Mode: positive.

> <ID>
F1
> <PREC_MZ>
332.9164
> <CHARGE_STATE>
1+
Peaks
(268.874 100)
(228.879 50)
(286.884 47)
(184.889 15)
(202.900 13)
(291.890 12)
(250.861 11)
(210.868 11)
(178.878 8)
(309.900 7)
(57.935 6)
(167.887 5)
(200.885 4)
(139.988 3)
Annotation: Likely inorganic or metal-containing ion. (p = 0.80). RT 14.0 min.

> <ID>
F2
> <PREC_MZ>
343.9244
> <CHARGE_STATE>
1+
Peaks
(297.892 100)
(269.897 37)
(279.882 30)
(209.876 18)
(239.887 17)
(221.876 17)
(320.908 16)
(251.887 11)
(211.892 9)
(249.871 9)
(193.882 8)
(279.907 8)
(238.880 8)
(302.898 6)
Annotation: Likely inorganic or metal-containing ion. (p = 0.80). RT 14.0 min.

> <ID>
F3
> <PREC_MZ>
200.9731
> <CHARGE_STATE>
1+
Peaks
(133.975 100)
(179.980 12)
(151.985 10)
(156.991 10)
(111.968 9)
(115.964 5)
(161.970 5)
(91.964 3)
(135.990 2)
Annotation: Likely inorganic or metal-containing ion. (p = 0.80). RT 14.0 min.

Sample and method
MS platform: Q Exactive
Method: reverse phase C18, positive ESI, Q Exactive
Run type: pooled QC
Project: Burger ingredients common human diet
Tags: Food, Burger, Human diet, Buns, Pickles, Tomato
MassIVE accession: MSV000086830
